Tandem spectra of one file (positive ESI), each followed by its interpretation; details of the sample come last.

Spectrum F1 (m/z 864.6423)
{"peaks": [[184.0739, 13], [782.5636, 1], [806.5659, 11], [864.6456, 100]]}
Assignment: Ion formula probably C50H91NO8P+. Retention 458 s.
Peak formulas, by exact mass: 184.0739 C5H15NO4P+ | 806.5659 C46H81NO8P+ (loss of C4H10) | 864.6456 C50H91NO8P+ (precursor)

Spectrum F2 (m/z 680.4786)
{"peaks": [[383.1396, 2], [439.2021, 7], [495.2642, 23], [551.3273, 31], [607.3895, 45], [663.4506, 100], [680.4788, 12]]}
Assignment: Likely Tris(2,4-di-tert-butylphenyl)phosphate, CC(C)(C)c1ccc(OP(=O)(Oc2ccc(C(C)(C)C)cc2C(C)(C)C)Oc2ccc(C(C)(C)C)cc2C(C)(C)C)c(C(C)(C)C)c1 or a close isomer (C42H63O4P, [M+NH4]+). Class: Organic phosphoric acids and derivatives. Retention 462 s.
Peak formulas, by exact mass: 439.2021 C26H32O4P+ | 495.2642 C30H40O4P+ | 551.3273 C34H48O4P+ | 607.3895 C38H56O4P+ (loss of C4H11N) | 663.4506 C42H64O4P+ (loss of NH3) | 680.4788 C42H67NO4P+ (precursor)
Structure candidates for C42H63O4P [M+NH4]+, most likely first: 0.41 Tris(2,4-di-tert-butylphenyl)phosphate, CC(C)(C)c1ccc(OP(=O)(Oc2ccc(C(C)(C)C)cc2C(C)(C)C)Oc2ccc(C(C)(C)C)cc2C(C)(C)C)c(C(C)(C)C)c1 | 0.04 tris(3,5-ditert-butylphenyl) phosphate, CC(C)(C)c1cc(OP(=O)(Oc2cc(C(C)(C)C)cc(C(C)(C)C)c2)Oc2cc(C(C)(C)C)cc(C(C)(C)C)c2)cc(C(C)(C)C)c1 | 0.55 other

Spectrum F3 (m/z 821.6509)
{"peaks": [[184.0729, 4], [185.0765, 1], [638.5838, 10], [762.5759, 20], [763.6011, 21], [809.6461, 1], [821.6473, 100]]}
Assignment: Likely the lipid SM 41:2;O2 (C46H91N2O6P, [M+Na]+). Retention 471 s.
Peak formulas, by exact mass: 762.5759 C43H82NNaO6P+ (loss of C3H9N) | 763.6011 C44H85NaO6P+ (loss of C2H6N2) | 821.6473 C46H91N2NaO6P+ (precursor)

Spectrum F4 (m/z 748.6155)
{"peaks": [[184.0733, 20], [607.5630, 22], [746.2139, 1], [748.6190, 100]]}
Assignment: Tentatively the lipid PC O-34:0 (C42H86NO7P, [M+H]+). This scan alone may not settle the call. Retention 474 s.
Peak formulas, by exact mass: 184.0733 C5H15NO4P+ | 748.6190 C42H87NO7P+ (precursor)

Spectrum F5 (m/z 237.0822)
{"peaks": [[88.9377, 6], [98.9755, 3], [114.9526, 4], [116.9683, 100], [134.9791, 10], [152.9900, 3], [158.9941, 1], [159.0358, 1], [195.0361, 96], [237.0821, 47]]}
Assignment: Probably not a sample metabolite as such: calcium adduct ion, CaC8H21O3S+. Retention 461 s.

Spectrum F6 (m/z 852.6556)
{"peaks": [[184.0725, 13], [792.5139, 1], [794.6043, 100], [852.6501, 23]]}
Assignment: Ion C49H91NO8P+, likely [M+H]+ of C49H90NO8P; structure open. This scan alone may not settle the call. Retention 446 s.
Peak formulas, by exact mass: 184.0725 C5H15NO4P+ | 794.6043 C46H85NO7P+ (loss of C3H6O) | 852.6501 C49H91NO8P+ (precursor)

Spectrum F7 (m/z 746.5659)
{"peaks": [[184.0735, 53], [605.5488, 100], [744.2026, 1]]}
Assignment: Ion formula probably C41H81NO8P+. Class: Glycerophospholipids. Retention 451 s.
Peak formulas, by exact mass: 184.0735 C5H15NO4P+ | 605.5488 C39H73O4+

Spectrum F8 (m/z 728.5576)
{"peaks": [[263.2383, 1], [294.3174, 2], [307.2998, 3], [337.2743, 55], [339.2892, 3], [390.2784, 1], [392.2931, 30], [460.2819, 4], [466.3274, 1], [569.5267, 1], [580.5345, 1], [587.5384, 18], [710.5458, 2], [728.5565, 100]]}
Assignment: Tentatively the lipid PE O-36:3 (C41H78NO7P, [M+H]+). Retention 446 s.
Peak formulas, by exact mass: 307.2998 C21H39O+ | 337.2743 C21H37O3+ | 339.2892 C21H39O3+ | 460.2819 C23H43NO6P+ | 587.5384 C39H71O3+ | 710.5458 C41H77NO6P+ (loss of H2O) | 728.5565 C41H79NO7P+ (precursor)

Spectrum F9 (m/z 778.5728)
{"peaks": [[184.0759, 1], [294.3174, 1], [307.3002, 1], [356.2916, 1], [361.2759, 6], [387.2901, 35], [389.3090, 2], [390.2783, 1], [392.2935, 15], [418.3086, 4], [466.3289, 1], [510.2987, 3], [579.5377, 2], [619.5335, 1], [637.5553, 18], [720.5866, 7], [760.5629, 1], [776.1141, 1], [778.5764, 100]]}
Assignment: Tentatively the lipid PE O-40:6 (C45H80NO7P, [M+H]+). Retention 447 s.
Peak formulas, by exact mass: 361.2759 C23H37O3+ | 387.2901 C25H39O3+ | 510.2987 C27H45NO6P+ | 579.5377 C37H71O4+ | 637.5553 C43H73O3+ | 778.5764 C45H81NO7P+ (precursor)

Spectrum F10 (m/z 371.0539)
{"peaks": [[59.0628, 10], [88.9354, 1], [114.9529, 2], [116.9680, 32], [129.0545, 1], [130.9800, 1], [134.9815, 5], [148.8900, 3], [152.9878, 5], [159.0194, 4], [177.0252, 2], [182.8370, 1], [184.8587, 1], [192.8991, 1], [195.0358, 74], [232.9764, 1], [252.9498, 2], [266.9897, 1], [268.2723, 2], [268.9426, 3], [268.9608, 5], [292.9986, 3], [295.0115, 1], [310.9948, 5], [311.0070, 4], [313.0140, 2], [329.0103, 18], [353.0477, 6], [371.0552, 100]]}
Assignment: Reads as metal adduct ion. Retention 466 s.

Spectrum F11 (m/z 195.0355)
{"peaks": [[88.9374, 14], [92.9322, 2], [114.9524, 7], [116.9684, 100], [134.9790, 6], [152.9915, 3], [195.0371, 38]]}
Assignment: Reads as inorganic or metal-containing ion. Retention 461 s.

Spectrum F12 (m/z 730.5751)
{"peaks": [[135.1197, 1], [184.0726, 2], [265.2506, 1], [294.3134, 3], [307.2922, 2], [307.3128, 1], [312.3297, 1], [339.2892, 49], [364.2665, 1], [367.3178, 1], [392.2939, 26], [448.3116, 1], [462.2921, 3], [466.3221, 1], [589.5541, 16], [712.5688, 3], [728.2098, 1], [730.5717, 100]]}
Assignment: Tentatively the lipid PE O-36:2 (C41H80NO7P, [M+H]+). Retention 472 s.
Peak formulas, by exact mass: 294.3134 C20H40N+ | 339.2892 C21H39O3+ | 589.5541 C39H73O3+ | 712.5688 C41H79NO6P+ (loss of H2O) | 730.5717 C41H81NO7P+ (precursor)

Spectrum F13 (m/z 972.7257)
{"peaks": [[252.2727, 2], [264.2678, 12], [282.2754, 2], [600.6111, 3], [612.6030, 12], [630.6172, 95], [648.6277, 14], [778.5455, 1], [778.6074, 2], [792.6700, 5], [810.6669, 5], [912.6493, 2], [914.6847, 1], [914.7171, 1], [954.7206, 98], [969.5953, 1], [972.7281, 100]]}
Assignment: Tentatively the lipid Hex2Cer 42:2;O2 (C54H101NO13, [M+H]+). Retention 466 s.
Peak formulas, by exact mass: 264.2678 C18H34N+ | 630.6172 C42H80NO2+ | 648.6277 C42H82NO3+ | 792.6700 C48H90NO7+ | 954.7206 C54H100NO12+ (loss of H2O) | 972.7281 C54H102NO13+ (precursor)

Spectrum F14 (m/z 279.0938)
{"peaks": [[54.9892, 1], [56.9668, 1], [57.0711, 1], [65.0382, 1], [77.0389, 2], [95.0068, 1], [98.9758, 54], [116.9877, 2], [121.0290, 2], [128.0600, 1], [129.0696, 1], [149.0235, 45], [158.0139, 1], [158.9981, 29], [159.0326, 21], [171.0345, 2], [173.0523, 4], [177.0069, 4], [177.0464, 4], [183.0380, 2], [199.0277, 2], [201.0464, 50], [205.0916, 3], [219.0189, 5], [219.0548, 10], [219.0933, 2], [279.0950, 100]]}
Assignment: Composition C18H16OP+; not identified further. Retention 464 s.

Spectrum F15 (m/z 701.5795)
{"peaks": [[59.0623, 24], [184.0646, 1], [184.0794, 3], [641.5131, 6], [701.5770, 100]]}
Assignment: Ion formula probably C43H77N2O5+. Another ion of the same compound would help confirm this. Retention 465 s.

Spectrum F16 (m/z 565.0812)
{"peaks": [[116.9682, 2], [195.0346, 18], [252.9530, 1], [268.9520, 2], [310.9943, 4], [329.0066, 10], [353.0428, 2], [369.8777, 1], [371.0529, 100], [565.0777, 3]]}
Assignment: Candidate ion formulas, none certain: C27H22N2O8PS+ 0.12. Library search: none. Retention 464 s.

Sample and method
Organism or sample type: Homo sapiens
Material: fasted plasma
Method: positive mode QTOF
Clinical group: bipolar disorder
Title: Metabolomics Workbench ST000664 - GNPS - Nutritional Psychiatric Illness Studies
